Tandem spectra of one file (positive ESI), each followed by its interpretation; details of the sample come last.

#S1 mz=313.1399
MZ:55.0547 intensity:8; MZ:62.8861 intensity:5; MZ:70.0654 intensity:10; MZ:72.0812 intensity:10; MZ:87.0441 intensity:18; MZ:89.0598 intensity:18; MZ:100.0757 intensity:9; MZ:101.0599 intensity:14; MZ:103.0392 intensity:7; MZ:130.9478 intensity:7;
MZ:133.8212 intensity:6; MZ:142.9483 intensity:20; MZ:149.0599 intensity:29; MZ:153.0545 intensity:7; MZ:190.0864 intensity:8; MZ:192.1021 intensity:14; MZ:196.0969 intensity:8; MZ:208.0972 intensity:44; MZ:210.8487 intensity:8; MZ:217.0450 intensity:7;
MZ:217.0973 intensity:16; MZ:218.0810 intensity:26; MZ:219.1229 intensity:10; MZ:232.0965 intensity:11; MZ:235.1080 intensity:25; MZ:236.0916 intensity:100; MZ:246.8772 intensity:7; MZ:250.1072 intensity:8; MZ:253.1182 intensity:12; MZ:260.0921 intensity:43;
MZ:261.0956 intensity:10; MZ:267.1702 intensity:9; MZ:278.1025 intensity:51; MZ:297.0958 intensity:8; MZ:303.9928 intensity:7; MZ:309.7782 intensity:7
Ion C14H21N2O6+, likely [M+NH4]+ of C14H17NO6; structure open. Confidence 0.77. RT 85 s.
Peak formulas, by exact mass: m/z 55.0547 C4H7+; m/z 70.0654 C4H8N+; m/z 72.0812 C4H10N+; m/z 87.0441 C4H7O2+; m/z 89.0598 C4H9O2+; m/z 100.0757 C5H10NO+; m/z 101.0599 C5H9O2+; m/z 103.0392 C4H7O3+; m/z 149.0599 C9H9O2+ (C5H12N2O4 lost); m/z 153.0545 C8H9O3+ (C6H12N2O3 lost); m/z 190.0864 C11H12NO2+ (C3H9NO4 lost); m/z 192.1021 C11H14NO2+ (C3H7NO4 lost); m/z 196.0969 C10H14NO3+ (C4H7NO3 lost); m/z 208.0972 C11H14NO3+ (C3H7NO3 lost); m/z 217.0450 C7H9N2O6+ (C7H12 lost); m/z 217.0973 C12H13N2O2+ (C2H8O4 lost); m/z 218.0810 C12H12NO3+ (C2H9NO3 lost); m/z 219.1229 C10H19O5+ (C4H2N2O lost); m/z 232.0965 C13H14NO3+ (CH7NO3 lost); m/z 235.1080 C12H15N2O3+ (C2H6O3 lost); m/z 236.0916 C12H14NO4+ (C2H7NO2 lost); m/z 250.1072 C13H16NO4+ (CH5NO2 lost); m/z 253.1182 C12H17N2O4+ (C2H4O2 lost); m/z 260.0921 C14H14NO4+ (2 H2O + NH3 lost); m/z 278.1025 C14H16NO5+ (H2O + NH3 lost)

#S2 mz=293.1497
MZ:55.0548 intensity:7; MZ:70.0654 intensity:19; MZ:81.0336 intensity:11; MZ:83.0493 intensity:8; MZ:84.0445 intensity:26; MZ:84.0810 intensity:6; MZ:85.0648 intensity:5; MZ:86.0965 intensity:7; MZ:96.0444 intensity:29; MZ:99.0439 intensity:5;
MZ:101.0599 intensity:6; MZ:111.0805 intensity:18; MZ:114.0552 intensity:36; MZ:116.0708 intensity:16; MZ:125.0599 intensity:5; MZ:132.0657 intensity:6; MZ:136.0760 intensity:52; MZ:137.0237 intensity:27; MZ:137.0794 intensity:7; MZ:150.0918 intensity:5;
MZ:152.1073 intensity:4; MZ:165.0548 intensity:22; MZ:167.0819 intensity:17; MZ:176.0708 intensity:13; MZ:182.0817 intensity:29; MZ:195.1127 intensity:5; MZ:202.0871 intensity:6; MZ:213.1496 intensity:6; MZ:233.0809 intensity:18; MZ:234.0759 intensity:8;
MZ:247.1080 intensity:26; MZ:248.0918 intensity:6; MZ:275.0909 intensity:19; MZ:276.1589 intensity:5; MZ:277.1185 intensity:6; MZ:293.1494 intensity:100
Tentative composition C15H21N2O4+. A better scan would help confirm this. Confidence 0.83. RT 77 s.
Peak formulas, by exact mass: m/z 55.0548 C4H7+; m/z 70.0654 C4H8N+; m/z 81.0336 C5H5O+; m/z 83.0493 C5H7O+; m/z 84.0445 C4H6NO+; m/z 84.0810 C5H10N+; m/z 85.0648 C5H9O+; m/z 86.0965 C5H12N+; m/z 96.0444 C5H6NO+ (C10H15NO3 lost); m/z 99.0439 C5H7O2+ (C10H14N2O2 lost); m/z 101.0599 C5H9O2+ (C10H12N2O2 lost); m/z 111.0805 C7H11O+ (C8H10N2O3 lost); m/z 114.0552 C5H8NO2+ (C10H13NO2 lost); m/z 116.0708 C5H10NO2+ (C10H11NO2 lost); m/z 125.0599 C7H9O2+ (C8H12N2O2 lost); m/z 132.0657 C5H10NO3+ (C10H11NO lost); m/z 136.0760 C8H10NO+ (C7H11NO3 lost); m/z 137.0237 C7H5O3+ (C8H16N2O lost); m/z 150.0918 C9H12NO+ (C6H9NO3 lost); m/z 152.1073 C9H14NO+ (C6H7NO3 lost); m/z 165.0548 C9H9O3+ (C6H12N2O lost); m/z 167.0819 C8H11N2O2+ (C7H10O2 lost); m/z 176.0708 C10H10NO2+ (C5H11NO2 lost); m/z 182.0817 C9H12NO3+ (C6H9NO lost); m/z 195.1127 C10H15N2O2+ (C5H6O2 lost); m/z 202.0871 C12H12NO2+ (C3H9NO2 lost); m/z 233.0809 C13H13O4+ (C2H8N2 lost); m/z 234.0759 C12H12NO4+ (C3H9N lost); m/z 247.1080 C13H15N2O3+ (C2H6O lost); m/z 248.0918 C13H14NO4+ (C2H7N lost); m/z 277.1185 C14H17N2O4+ (CH4 lost); m/z 293.1494 precursor

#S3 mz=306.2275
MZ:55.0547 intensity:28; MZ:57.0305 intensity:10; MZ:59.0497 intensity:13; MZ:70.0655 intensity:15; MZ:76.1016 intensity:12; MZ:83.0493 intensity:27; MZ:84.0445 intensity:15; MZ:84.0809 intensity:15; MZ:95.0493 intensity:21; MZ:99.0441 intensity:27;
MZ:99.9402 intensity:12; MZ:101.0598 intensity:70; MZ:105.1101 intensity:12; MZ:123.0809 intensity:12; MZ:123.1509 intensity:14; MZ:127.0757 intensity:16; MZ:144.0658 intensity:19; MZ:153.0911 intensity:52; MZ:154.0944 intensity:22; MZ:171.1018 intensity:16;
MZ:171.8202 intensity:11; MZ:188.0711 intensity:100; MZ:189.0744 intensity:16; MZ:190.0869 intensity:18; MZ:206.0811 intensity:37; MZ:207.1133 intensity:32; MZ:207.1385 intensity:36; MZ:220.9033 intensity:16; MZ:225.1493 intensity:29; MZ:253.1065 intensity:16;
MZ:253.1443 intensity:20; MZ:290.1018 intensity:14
Ion C15H32NO5+, likely [M+NH4]+ of C15H28O5; structure open. A better scan would help confirm this. Confidence 0.72. RT 94 s.
Peak formulas, by exact mass: m/z 55.0547 C4H7+; m/z 59.0497 C3H7O+; m/z 83.0493 C5H7O+; m/z 95.0493 C6H7O+; m/z 99.0441 C5H7O2+; m/z 101.0598 C5H9O2+; m/z 123.0809 C8H11O+ (C7H21NO4 lost); m/z 127.0757 C7H11O2+ (C8H21NO3 lost); m/z 153.0911 C9H13O2+ (C6H19NO3 lost); m/z 207.1385 C13H19O2+ (C2H13NO3 lost); m/z 225.1493 C13H21O3+ (C2H11NO2 lost)

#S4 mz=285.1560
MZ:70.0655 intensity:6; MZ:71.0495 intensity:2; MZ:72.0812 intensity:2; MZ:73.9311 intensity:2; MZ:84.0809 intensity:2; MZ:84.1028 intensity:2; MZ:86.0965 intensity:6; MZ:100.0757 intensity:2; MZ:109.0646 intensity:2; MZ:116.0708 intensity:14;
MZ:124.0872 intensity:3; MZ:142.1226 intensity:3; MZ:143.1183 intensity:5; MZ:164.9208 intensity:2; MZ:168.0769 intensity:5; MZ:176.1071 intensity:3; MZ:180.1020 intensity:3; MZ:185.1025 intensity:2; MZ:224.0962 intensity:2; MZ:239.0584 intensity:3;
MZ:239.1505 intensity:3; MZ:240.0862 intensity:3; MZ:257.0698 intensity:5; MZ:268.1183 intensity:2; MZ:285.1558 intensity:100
Tentative composition C12H21N4O4+. A better scan would help confirm this. Confidence 0.72. RT 98 s.
Peak formulas, by exact mass: m/z 70.0655 C4H8N+; m/z 71.0495 C4H7O+; m/z 72.0812 C4H10N+; m/z 84.0809 C5H10N+; m/z 86.0965 C5H12N+ (C7H9N3O4 lost); m/z 100.0757 C5H10NO+ (C7H11N3O3 lost); m/z 109.0646 C7H9O+ (C5H12N4O3 lost); m/z 116.0708 C5H10NO2+ (C7H11N3O2 lost); m/z 124.0872 C6H10N3+ (C6H11NO4 lost); m/z 142.1226 C8H16NO+ (C4H5N3O3 lost); m/z 143.1183 C7H15N2O+ (C5H6N2O3 lost); m/z 168.0769 C7H10N3O2+ (C5H11NO2 lost); m/z 176.1071 C11H14NO+ (CH7N3O3 lost); m/z 180.1020 C10H14NO2+ (C2H7N3O2 lost); m/z 239.1505 C11H19N4O2+ (CH2O2 lost); m/z 285.1558 precursor

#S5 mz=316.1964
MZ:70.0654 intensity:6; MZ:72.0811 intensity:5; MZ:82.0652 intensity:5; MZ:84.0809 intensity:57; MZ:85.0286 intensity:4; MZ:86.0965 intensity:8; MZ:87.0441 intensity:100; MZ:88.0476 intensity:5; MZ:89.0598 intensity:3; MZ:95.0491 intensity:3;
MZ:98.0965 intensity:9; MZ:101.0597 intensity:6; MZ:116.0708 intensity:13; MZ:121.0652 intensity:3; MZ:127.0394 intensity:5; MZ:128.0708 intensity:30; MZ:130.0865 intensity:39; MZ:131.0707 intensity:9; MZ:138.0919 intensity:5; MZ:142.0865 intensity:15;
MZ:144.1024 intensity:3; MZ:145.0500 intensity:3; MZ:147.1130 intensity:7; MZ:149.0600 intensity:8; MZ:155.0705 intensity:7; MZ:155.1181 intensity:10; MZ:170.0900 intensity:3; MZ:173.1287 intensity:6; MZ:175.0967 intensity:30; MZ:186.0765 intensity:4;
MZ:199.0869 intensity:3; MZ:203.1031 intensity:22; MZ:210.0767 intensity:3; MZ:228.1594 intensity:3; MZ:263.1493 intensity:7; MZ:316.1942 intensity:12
Low-mass fragments fit 173.1287 C8H17N2O2+, 155.1181 C8H15N2O+, 147.1130 C6H15N2O2+, 142.0865 C7H12NO2+, 131.0707 C6H11O3+, 130.0865 C6H12NO2+, 116.0708 C5H10NO2+, 101.0597 C5H9O2+, 98.0965 C6H12N+, 87.0441 C4H7O2+, 86.0965 C5H12N+, 84.0809 C5H10N+, 72.0811 C4H10N+, 70.0654 C4H8N+. RT 74 s.

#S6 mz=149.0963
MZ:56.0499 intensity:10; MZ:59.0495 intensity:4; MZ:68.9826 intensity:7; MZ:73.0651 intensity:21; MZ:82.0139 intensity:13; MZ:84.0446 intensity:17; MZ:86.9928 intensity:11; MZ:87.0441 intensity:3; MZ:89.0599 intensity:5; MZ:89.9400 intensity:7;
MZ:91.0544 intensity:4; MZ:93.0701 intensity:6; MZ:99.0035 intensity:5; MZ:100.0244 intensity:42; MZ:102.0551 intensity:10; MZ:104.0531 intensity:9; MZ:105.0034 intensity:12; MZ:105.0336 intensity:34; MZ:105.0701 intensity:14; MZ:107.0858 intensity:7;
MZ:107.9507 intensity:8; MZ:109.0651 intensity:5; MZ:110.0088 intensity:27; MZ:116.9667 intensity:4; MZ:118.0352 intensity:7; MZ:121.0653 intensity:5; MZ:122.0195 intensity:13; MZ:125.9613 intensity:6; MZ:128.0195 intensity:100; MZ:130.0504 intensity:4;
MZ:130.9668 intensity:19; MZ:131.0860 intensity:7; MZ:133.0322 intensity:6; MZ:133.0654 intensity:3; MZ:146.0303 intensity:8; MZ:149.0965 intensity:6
Tentative composition C10H13O+. Some main peaks are unassigned, so the spectrum may be mixed. RT 90 s.

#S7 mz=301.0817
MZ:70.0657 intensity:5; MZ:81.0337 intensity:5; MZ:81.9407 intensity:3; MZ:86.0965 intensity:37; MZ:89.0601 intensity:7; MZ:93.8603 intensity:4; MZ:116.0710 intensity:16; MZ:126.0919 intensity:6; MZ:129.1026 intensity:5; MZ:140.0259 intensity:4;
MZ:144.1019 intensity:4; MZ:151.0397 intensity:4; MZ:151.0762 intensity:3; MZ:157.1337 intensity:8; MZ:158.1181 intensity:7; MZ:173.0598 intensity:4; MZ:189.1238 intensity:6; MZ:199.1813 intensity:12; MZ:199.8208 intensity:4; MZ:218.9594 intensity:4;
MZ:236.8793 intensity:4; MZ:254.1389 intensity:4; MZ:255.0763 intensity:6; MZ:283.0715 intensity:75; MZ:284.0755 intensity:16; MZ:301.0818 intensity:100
Ion C15H13N2O5+, likely [M+H]+ of C15H12N2O5; structure open. RT 80 s.

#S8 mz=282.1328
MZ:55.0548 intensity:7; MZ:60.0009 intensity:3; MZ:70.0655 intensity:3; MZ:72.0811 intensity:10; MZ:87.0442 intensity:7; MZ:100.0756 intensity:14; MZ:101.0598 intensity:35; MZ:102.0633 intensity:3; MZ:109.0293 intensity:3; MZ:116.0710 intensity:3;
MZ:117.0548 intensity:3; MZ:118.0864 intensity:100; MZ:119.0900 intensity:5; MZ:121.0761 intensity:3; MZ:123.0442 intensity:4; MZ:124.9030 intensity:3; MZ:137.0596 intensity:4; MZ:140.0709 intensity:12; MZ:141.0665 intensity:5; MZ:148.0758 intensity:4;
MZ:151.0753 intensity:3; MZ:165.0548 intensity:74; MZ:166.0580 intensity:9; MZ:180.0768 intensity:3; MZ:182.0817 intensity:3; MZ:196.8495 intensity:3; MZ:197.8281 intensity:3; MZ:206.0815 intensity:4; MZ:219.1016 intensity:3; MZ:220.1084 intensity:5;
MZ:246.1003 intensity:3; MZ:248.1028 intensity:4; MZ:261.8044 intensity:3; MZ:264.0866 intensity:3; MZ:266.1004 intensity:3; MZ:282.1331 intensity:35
Tentative composition C14H20NO5+. Confidence 0.64. RT 76 s.
Peak formulas, by exact mass: m/z 55.0548 C4H7+; m/z 72.0811 C4H10N+; m/z 87.0442 C4H7O2+ (C10H13NO3 lost); m/z 100.0756 C5H10NO+ (C9H10O4 lost); m/z 101.0598 C5H9O2+ (C9H11NO3 lost); m/z 118.0864 C5H12NO2+ (C9H8O3 lost); m/z 123.0442 C7H7O2+ (C7H13NO3 lost); m/z 140.0709 C7H10NO2+ (C7H10O3 lost); m/z 148.0758 C9H10NO+ (C5H10O4 lost); m/z 165.0548 C9H9O3+ (C5H11NO2 lost); m/z 282.1331 precursor

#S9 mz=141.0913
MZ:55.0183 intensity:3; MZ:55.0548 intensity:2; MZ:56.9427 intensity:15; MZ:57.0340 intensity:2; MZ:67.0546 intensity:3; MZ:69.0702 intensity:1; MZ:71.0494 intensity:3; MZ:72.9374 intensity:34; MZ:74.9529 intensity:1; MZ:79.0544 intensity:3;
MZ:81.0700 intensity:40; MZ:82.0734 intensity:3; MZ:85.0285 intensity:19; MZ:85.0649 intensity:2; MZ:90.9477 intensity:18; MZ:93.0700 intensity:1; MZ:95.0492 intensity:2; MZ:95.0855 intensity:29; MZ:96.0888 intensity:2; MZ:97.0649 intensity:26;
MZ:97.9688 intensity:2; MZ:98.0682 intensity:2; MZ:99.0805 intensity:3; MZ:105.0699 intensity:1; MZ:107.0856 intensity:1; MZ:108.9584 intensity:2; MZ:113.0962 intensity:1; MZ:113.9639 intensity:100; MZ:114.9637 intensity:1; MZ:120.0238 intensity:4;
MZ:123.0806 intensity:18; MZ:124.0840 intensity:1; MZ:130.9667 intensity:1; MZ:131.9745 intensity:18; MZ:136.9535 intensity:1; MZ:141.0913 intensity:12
The ion is C8H13O2+. Some main peaks are unassigned, so the spectrum may be mixed. RT 87 s.

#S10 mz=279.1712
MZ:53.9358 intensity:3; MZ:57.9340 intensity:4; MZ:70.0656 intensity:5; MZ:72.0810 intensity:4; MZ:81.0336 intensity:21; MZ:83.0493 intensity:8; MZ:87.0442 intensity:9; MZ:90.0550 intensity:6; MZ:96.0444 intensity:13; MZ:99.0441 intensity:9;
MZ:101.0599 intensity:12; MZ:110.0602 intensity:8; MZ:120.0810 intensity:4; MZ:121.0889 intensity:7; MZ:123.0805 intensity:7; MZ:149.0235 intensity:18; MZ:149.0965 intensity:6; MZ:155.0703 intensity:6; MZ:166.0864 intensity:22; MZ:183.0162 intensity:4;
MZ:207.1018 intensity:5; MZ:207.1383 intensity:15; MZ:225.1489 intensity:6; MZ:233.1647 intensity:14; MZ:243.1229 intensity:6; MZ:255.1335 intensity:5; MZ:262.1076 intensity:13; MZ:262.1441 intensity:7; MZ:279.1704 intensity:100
Ion C15H23N2O3+, likely [M+H]+ of C15H22N2O3; structure open. A better scan would help confirm this. Confidence 0.75. RT 96 s.
Peak formulas, by exact mass: m/z 70.0656 C4H8N+; m/z 72.0810 C4H10N+; m/z 81.0336 C5H5O+ (C10H18N2O2 lost); m/z 83.0493 C5H7O+ (C10H16N2O2 lost); m/z 87.0442 C4H7O2+ (C11H16N2O lost); m/z 90.0550 C3H8NO2+ (C12H15NO lost); m/z 96.0444 C5H6NO+ (C10H17NO2 lost); m/z 99.0441 C5H7O2+ (C10H16N2O lost); m/z 101.0599 C5H9O2+ (C10H14N2O lost); m/z 110.0602 C6H8NO+ (C9H15NO2 lost); m/z 120.0810 C8H10N+ (C7H13NO3 lost); m/z 121.0889 C8H11N+•; m/z 123.0805 C8H11O+ (C7H12N2O2 lost); m/z 149.0235 C8H5O3+ (C7H18N2 lost); m/z 149.0965 C10H13O+ (C5H10N2O2 lost); m/z 155.0703 C8H11O3+ (C7H12N2 lost); m/z 166.0864 C9H12NO2+ (C6H11NO lost); m/z 207.1018 C12H15O3+ (C3H8N2 lost); m/z 207.1383 C13H19O2+ (C2H4N2O lost); m/z 225.1489 C13H21O3+ (C2H2N2 lost); m/z 233.1647 C14H21N2O+ (CH2O2 lost); m/z 262.1441 C15H20NO3+ (NH3 lost); m/z 279.1704 precursor

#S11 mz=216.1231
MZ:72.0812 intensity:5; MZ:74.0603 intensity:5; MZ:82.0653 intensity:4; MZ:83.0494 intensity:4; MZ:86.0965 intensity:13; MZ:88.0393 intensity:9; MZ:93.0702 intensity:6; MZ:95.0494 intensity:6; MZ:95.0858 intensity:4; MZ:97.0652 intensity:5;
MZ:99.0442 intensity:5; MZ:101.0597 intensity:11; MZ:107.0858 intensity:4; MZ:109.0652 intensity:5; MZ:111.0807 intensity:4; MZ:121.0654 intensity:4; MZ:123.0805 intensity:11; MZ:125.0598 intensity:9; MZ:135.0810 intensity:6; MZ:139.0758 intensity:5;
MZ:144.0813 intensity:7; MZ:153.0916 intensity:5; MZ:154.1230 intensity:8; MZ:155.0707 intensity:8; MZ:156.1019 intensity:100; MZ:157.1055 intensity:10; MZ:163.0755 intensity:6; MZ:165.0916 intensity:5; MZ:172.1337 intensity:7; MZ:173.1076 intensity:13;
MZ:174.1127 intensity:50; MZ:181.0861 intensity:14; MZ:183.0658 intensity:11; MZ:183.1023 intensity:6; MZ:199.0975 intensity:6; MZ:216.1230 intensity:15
Ion C10H18NO4+, likely [M+H]+ of C10H17NO4; structure open. Confidence 0.73. RT 74 s.
Peak formulas, by exact mass: m/z 72.0812 C4H10N+ (C6H8O4 lost); m/z 74.0603 C3H8NO+ (C7H10O3 lost); m/z 82.0653 C5H8N+ (C5H10O4 lost); m/z 83.0494 C5H7O+ (C5H11NO3 lost); m/z 86.0965 C5H12N+ (C5H6O4 lost); m/z 88.0393 C3H6NO2+ (C7H12O2 lost); m/z 93.0702 C7H9+ (C3H9NO4 lost); m/z 95.0494 C6H7O+ (C4H11NO3 lost); m/z 95.0858 C7H11+ (C3H7NO4 lost); m/z 97.0652 C6H9O+ (C4H9NO3 lost); m/z 99.0442 C5H7O2+ (C5H11NO2 lost); m/z 101.0597 C5H9O2+ (C5H9NO2 lost); m/z 107.0858 C8H11+ (C2H7NO4 lost); m/z 109.0652 C7H9O+ (C3H9NO3 lost); m/z 121.0654 C8H9O+ (C2H9NO3 lost); m/z 123.0805 C8H11O+ (C2H7NO3 lost); m/z 125.0598 C7H9O2+ (C3H9NO2 lost); m/z 135.0810 C9H11O+ (CH7NO3 lost); m/z 139.0758 C8H11O2+ (C2H7NO2 lost); m/z 144.0813 C10H10N+ (H8O4 lost); m/z 153.0916 C9H13O2+ (CH5NO2 lost); m/z 154.1230 C9H16NO+ (CH2O3 lost); m/z 155.0707 C8H11O3+ (C2H7NO lost); m/z 156.1019 C8H14NO2+ (C2H4O2 lost); m/z 163.0755 C10H11O2+ (2 H2O + NH3 lost); m/z 172.1337 C9H18NO2+ (CO2 lost); m/z 174.1127 C8H16NO3+ (C2H2O lost); m/z 181.0861 C10H13O3+ (H2O + NH3 lost); m/z 199.0975 C10H15O4+ (NH3 lost); m/z 216.1230 precursor

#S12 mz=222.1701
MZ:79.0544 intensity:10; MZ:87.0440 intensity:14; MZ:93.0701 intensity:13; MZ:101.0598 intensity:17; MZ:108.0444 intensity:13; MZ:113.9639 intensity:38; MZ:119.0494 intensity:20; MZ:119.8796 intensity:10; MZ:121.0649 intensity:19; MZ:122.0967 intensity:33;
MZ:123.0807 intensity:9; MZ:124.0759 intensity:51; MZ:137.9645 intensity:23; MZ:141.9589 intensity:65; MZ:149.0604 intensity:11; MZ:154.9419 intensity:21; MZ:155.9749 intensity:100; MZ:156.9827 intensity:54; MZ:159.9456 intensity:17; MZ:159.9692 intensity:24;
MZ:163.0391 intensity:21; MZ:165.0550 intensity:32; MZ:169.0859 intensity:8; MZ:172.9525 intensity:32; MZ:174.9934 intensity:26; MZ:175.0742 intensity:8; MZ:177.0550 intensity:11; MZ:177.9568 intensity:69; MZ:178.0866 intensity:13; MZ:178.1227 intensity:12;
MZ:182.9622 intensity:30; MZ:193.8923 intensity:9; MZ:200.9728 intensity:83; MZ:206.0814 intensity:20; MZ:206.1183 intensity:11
Tentative composition C10H24NO4+. Another ion of the same compound would help confirm this. Some main peaks are unassigned, so the spectrum may be mixed. RT 88 s.

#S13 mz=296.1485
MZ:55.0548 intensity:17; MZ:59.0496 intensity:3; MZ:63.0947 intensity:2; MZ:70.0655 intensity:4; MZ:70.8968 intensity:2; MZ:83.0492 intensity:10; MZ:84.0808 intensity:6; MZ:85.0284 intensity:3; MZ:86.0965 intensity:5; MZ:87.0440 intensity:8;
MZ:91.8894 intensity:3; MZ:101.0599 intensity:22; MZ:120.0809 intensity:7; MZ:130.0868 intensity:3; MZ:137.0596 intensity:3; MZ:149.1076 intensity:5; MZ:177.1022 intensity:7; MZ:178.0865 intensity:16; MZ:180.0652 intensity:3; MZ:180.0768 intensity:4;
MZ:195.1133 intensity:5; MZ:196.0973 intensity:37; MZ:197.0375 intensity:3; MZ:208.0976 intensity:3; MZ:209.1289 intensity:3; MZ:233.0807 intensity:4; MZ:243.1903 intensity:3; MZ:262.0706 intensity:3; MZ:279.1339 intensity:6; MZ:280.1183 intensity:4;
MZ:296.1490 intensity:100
Tentative composition C15H22NO5+. Confidence 0.83. RT 73 s.
Peak formulas, by exact mass: m/z 55.0548 C4H7+; m/z 59.0496 C3H7O+; m/z 70.0655 C4H8N+; m/z 83.0492 C5H7O+; m/z 84.0808 C5H10N+; m/z 85.0284 C4H5O2+; m/z 86.0965 C5H12N+; m/z 87.0440 C4H7O2+; m/z 101.0599 C5H9O2+ (C10H13NO3 lost); m/z 120.0809 C8H10N+ (C7H12O5 lost); m/z 130.0868 C6H12NO2+ (C9H10O3 lost); m/z 137.0596 C8H9O2+ (C7H13NO3 lost); m/z 178.0865 C10H12NO2+ (C5H10O3 lost); m/z 180.0652 C9H10NO3+ (C6H12O2 lost); m/z 196.0973 C10H14NO3+ (C5H8O2 lost); m/z 208.0976 C11H14NO3+ (C4H8O2 lost); m/z 233.0807 C13H13O4+ (C2H9NO lost); m/z 280.1183 C14H18NO5+ (CH4 lost); m/z 296.1490 precursor

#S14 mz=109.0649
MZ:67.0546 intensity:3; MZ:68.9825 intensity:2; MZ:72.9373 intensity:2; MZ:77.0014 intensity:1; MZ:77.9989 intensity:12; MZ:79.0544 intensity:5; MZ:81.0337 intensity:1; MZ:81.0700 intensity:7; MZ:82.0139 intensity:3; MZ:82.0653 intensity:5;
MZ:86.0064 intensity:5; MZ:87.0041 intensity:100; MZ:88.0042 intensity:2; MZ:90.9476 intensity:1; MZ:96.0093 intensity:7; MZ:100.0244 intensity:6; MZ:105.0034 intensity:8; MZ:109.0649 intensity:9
The ion is C7H9O+. May be an in-source fragment. Some main peaks are unassigned, so the spectrum may be mixed. RT 85 s.

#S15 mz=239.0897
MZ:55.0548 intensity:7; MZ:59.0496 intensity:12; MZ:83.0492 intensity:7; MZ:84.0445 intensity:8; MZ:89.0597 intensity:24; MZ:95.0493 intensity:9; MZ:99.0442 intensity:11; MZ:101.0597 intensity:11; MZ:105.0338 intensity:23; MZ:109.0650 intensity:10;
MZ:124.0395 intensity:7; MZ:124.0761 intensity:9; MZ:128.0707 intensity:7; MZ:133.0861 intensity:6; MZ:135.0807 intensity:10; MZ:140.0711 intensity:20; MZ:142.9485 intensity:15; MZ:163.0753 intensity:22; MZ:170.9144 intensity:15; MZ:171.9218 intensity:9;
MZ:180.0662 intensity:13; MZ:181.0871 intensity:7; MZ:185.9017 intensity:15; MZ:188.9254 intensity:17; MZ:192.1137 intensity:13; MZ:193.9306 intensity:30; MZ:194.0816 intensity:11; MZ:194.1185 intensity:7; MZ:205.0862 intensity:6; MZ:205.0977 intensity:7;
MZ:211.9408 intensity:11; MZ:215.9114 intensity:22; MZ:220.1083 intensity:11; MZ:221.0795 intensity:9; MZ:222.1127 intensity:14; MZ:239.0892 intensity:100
Precursor loses H2O to 221.0795. Low-mass fragments fit 135.0807 C9H11O+, 133.0861 C6H13O3+, 128.0707 C6H10NO2+, 109.0650 C7H9O+, 101.0597 C5H9O2+, 99.0442 C5H7O2+, 95.0493 C6H7O+, 89.0597 C4H9O2+, 84.0445 C4H6NO+, 83.0492 C5H7O+, 59.0496 C3H7O+, 55.0548 C4H7+. RT 81 s.

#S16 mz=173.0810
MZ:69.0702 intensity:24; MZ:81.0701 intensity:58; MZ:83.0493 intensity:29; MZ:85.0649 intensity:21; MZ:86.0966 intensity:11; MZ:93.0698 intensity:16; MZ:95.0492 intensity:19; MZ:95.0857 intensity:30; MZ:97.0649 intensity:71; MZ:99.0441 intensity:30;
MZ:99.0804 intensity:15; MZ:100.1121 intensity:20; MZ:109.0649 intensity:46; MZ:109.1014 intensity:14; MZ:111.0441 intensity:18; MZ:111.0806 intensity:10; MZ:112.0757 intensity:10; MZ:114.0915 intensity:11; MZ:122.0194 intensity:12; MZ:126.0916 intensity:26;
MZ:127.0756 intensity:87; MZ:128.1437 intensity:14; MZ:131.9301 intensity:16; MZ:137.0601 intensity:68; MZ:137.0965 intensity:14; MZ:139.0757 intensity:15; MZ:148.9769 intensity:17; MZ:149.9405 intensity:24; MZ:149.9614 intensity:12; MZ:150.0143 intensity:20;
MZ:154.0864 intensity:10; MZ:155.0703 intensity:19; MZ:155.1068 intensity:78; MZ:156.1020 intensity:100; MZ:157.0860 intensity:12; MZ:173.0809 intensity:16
Precursor loses H2O to 155.0703, 2 H2O to 137.0601, CH2O2 to 127.0756, CH2O2 + H2O to 109.0649. Low-mass fragments fit 157.0860 C8H13O3+, 155.0703 C8H11O3+, 127.0756 C7H11O2+, 112.0757 C6H10NO+, 111.0806 C7H11O+, 111.0441 C6H7O2+, 109.0649 C7H9O+, 99.0804 C6H11O+, 99.0441 C5H7O2+, 97.0649 C6H9O+, 95.0857 C7H11+, 95.0492 C6H7O+, 93.0698 C7H9+, 85.0649 C5H9O+, 83.0493 C5H7O+, 81.0701 C6H9+, 69.0702 C5H9+. RT 94 s.
